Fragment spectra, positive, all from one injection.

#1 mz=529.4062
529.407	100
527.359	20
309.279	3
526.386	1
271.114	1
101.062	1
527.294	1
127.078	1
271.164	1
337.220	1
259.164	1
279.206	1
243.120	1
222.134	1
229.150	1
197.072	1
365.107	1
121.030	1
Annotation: The ion is C28H58NaO7+. Another ion of the same compound would help confirm this. Retention time: 483 s.

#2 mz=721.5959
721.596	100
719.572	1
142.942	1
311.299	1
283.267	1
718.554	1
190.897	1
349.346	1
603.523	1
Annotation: Ion formula probably C44H81O7+. This scan alone may not settle the call. Retention time: 584 s.

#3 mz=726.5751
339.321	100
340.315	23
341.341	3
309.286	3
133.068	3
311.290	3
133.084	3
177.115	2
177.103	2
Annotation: Ion formula probably C38H80NO11+. This scan alone may not settle the call. Much of the strong signal is not assigned to this ion. Retention time: 520 s.

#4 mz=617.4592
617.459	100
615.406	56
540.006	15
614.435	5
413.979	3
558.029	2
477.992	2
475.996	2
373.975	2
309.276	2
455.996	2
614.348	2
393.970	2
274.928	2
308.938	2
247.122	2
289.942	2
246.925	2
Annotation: Ion formula probably C32H66NaO9+. Another ion of the same compound would help confirm this. Retention time: 480 s.

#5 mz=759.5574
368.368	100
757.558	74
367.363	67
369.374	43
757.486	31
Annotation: The ion is C40H80NaO11+. Another ion of the same compound would help confirm this. Retention time: 546 s.

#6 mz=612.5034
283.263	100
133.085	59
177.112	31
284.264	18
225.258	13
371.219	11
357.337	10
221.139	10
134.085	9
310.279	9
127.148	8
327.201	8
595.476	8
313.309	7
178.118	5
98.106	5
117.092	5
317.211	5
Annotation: Likely formula C32H66O9 ([M+NH4]+, ion C32H70NO9+). Retention time: 478 s.
Chance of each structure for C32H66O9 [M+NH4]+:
- CCCCCCCCCCCCCCCCOCCOCCOCCOCCOCCOCCOCCOCCO 44%
- other 56%

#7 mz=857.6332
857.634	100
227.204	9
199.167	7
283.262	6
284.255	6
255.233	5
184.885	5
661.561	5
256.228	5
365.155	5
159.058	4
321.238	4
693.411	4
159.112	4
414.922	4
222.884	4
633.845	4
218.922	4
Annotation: Assigned ions: 661.561 C38H77O8+, 283.262 C18H35O2+, 255.233 C16H31O2+. Ion formula probably C48H89O12+. Retention time: 589 s.

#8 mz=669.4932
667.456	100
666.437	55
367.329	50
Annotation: Ion formula probably C35H71N2NaO6P+. Retention time: 524 s.

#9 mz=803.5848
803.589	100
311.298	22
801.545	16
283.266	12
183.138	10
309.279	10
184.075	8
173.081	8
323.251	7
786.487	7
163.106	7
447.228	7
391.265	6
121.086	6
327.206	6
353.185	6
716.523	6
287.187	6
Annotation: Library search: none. No formula scored well. Fragments with one fitting formula: 163.106 C6H15N2O3+, 121.086 C5H13O3+. Retention time: 547 s.

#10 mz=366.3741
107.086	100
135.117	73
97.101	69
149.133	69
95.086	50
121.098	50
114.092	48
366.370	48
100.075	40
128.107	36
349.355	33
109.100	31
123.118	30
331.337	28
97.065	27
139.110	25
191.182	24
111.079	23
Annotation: Tentatively the lipid FA 24:1 amide (C24H47NO, [M+H]+). Retention time: 534 s.

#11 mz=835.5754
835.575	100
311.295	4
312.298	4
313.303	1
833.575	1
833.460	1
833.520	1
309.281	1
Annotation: Ion formula probably C42H84NaO14+. Another ion of the same compound would help confirm this. Retention time: 487 s.

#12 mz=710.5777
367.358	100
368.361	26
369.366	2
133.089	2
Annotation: Tentatively CCCCCCCCCCCCCCCCCCCCCC(=O)OCCOCCOCCOCCOCCOCCOCCOCCO or a related isomer (C38H76O10, [M+NH4]+). Class: Fatty Acyls. Retention time: 548 s.
Chance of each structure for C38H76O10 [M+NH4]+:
- CCCCCCCCCCCCCCCCCCCCCC(=O)OCCOCCOCCOCCOCCOCCOCCOCCO 70%
- other 30%

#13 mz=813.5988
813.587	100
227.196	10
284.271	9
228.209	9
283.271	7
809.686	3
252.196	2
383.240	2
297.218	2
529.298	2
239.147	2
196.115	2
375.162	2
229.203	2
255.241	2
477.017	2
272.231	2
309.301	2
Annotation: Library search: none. No formula scored well. Retention time: 591 s.

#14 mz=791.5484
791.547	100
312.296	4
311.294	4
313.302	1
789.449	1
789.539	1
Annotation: The ion is C40H80NaO13+. Another ion of the same compound would help confirm this. Retention time: 488 s.

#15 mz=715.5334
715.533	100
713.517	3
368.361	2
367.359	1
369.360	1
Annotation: The ion is C38H76NaO10+. Another ion of the same compound would help confirm this. Retention time: 548 s.

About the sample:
Species: Actinomycetes
Preparation in this study: Actinomycete culture extracts (ethyl acetate, DCM/MeOH and other fractions); UltiMate 3000 UPLC with Bruker Maxis Q-TOF, ESI.
Project: T ISH SEVEN STRAIN MODELLING
